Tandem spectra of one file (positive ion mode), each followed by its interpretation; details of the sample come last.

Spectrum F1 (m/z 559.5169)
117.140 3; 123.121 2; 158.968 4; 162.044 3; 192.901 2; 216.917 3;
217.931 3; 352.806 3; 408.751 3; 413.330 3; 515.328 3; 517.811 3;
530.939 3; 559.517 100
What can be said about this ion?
Best ion formula, uncertain: C34H68N2NaO2+. This ion alone may not settle the call. RT = 10.6 min

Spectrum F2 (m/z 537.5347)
132.988 6; 175.033 5; 205.039 4; 216.922 5; 281.297 23; 281.962 5;
282.278 100 <C18H36NO+>; 282.354 5; 283.280 17; 284.817 4; 299.306 22 <C18H39N2O+>; 300.310 7;
309.335 6; 339.964 5
Annotation?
C34H69N2O2+; most likely C34H68N2O2 as [M+H]+. No structure assigned. This scan alone may not settle the call. RT = 10.7 min.
Possible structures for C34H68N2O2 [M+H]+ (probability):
N-[2-(hexadecanoylamino)ethyl]hexadecanamide, CCCCCCCCCCCCCCCC(=O)NCCNC(=O)CCCCCCCCCCCCCCC (21%)
2-hexyl-N-[2-(2-hexyldecanoylamino)ethyl]decanamide, CCCCCCCCC(CCCCCC)C(=O)NCCNC(=O)C(CCCCCC)CCCCCCCC (4%)
not listed (75%)

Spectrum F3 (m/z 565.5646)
176.062 12; 226.946 18; 281.295 34 <C18H37N2+>; 282.279 100 <C18H36NO+>; 283.288 22; 284.287 12;
299.305 26 <C18H39N2O+>; 309.322 26; 310.309 79 <C20H40NO+>; 311.316 17; 327.334 15 <C20H43N2O+>; 562.335 13;
562.541 14; 563.338 13
What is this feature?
Best ion formula, uncertain: C36H73N2O2+. RT = 10.7 min.
Possible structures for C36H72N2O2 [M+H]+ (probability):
N-[2-(hexadecanoylamino)ethyl]octadecanamide, CCCCCCCCCCCCCCCCCC(=O)NCCNC(=O)CCCCCCCCCCCCCCC (29%)
N-[4-(hexadecanoylamino)butyl]hexadecanamide, CCCCCCCCCCCCCCCC(=O)NCCCCNC(=O)CCCCCCCCCCCCCCC (4%)
not listed (67%)

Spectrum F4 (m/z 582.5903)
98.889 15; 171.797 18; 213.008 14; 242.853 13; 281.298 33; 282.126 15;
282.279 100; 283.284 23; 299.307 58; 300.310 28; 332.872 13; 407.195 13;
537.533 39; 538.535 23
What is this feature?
Best ion formula, uncertain: C36H76N3O2+. This ion alone may not settle the call. Much of the strong signal is not assigned to this ion. RT = 10.7 min

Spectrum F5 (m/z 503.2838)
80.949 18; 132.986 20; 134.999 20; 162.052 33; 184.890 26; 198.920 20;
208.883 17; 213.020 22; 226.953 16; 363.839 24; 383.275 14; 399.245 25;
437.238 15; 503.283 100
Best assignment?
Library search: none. No formula scored well. RT = 10.8 min

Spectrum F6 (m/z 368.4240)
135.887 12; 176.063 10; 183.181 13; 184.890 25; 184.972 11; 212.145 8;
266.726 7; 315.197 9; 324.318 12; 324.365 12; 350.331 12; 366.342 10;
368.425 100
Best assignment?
Best ion formula, uncertain: C25H54N+. This scan alone may not settle the call. RT = 10.9 min

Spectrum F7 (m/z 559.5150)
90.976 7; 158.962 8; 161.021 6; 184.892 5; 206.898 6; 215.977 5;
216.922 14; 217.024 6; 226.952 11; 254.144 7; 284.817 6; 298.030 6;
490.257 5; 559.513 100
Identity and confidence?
Best ion formula, uncertain: C34H68N2NaO2+. This ion alone may not settle the call. RT = 11.2 min

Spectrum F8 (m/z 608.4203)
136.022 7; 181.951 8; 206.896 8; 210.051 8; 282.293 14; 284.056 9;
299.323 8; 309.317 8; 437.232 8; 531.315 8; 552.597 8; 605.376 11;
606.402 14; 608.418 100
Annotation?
Best ion formula, uncertain: C36H60NNaO3P+. This ion alone may not settle the call. RT = 11.8 min

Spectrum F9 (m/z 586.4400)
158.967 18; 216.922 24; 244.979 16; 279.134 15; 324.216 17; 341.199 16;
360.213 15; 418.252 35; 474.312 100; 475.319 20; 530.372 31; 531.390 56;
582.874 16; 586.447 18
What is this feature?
Best ion formula, uncertain: C36H61NO3P+. This scan alone may not settle the call. Much of the strong signal is not assigned to this ion. RT = 11.9 min

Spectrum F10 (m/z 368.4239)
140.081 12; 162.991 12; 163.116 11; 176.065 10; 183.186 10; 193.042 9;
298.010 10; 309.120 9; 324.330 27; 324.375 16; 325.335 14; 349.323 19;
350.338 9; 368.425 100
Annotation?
Best ion formula, uncertain: C25H54N+. This scan alone may not settle the call. RT = 12.0 min

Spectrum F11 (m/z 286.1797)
108.012 15; 130.069 14; 139.966 14; 146.059 24 <C9H8NO+>; 158.058 14; 159.881 14;
175.062 100; 186.053 59 <C11H8NO2+>; 187.064 22; 188.071 44 <C11H10NO2+ (C7H14 lost)>; 200.119 16; 202.089 24;
214.090 12; 286.177 39 <precursor>
Which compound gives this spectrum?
C18H24NO2+; most likely C18H23NO2 as [M+H]+. No structure assigned. Class: Quinolines and derivatives. RT = 12.1 min.
Possible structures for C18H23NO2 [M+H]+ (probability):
1-hydroxy-2-(non-1-en-1-yl)quinolin-4-one, CCCCCCCC=Cc1cc(=O)c2ccccc2n1O (29%)
1-hydroxy-2-[(E)-non-2-enyl]quinolin-4-one, CCCCCCC=CCc1cc(=O)c2ccccc2n1O (4%)
not listed (67%)

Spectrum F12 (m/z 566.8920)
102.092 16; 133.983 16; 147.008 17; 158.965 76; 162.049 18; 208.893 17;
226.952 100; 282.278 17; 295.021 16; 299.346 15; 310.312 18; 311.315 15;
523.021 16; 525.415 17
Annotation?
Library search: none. No formula scored well. By mass alone: 102.092 C5H12NO+. RT = 12.5 min

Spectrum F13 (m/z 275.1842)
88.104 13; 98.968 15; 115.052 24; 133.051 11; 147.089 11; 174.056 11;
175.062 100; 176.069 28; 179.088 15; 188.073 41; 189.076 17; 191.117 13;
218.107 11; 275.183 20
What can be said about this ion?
C17H24NO2+; most likely C17H23NO2 as [M+H]+. No structure assigned. The selected precursor is its M+1 isotope peak. RT = 12.6 min

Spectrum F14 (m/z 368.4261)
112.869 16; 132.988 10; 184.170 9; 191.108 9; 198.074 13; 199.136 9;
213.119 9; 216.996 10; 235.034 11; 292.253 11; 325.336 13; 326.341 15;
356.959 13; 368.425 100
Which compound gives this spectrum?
Best ion formula, uncertain: C25H54N+. This scan alone may not settle the call. RT = 13.0 min

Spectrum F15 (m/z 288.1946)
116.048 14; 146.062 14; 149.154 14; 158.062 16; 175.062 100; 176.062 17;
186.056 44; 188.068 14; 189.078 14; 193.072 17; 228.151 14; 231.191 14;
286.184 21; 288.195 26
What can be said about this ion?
Best ion formula, uncertain: C18H26NO2+. Much of the strong signal is not assigned to this ion. RT = 13.0 min

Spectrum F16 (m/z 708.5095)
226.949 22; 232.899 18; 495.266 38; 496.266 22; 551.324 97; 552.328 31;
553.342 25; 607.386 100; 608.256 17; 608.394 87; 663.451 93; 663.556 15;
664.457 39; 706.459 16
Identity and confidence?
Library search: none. Candidate ion formulas, none certain: C37H76NO7P2+, score 0.19. Neutral losses: C2H7N to 663.451. RT = 13.1 min

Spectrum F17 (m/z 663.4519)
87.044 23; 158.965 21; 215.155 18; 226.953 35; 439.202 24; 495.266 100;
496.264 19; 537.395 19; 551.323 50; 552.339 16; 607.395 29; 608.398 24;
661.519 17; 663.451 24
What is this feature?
Tentatively Tris(2,4-di-tert-butylphenyl)phosphate, CC(C)(C)c1ccc(OP(=O)(Oc2ccc(C(C)(C)C)cc2C(C)(C)C)Oc2ccc(C(C)(C)C)cc2C(C)(C)C)c(C(C)(C)C)c1 or a related isomer (C42H63O4P, [M+H]+). RT = 13.1 min

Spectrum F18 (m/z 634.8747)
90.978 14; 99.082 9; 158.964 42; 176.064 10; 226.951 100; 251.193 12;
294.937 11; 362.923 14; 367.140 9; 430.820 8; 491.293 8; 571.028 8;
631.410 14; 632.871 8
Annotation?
Reads as inorganic or metal-containing ion. This scan alone may not settle the call. RT = 13.2 min

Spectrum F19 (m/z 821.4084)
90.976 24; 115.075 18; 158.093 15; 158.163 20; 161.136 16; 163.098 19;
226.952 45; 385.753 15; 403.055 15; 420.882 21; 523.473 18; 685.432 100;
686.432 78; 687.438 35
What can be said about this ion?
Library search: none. No formula scored well. By mass alone: 158.163 C8H20N3+. RT = 13.2 min

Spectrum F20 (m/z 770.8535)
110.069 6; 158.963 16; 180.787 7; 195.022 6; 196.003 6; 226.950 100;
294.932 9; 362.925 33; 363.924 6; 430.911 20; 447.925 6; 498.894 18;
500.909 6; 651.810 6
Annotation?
Probably not a sample metabolite as such: salt cluster ion, C11H7O18F6Na10+. This scan alone may not settle the call. RT = 13.2 min

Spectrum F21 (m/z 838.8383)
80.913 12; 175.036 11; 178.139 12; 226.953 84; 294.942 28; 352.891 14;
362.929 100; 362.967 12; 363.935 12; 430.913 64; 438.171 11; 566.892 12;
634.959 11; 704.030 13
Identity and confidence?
Probably not a sample metabolite as such: salt cluster ion, C12H12O24Na13+. This scan alone may not settle the call. RT = 13.2 min

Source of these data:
Species named by the depositors: Homo sapiens
Mass spectrometer: maXis
Preparation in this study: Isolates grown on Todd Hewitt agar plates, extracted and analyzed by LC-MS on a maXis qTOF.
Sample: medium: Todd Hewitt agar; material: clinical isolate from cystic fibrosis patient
Project: CF Strains Todd Hewitt Agar
Tags: Cystic fibrosis, bacterial isolates
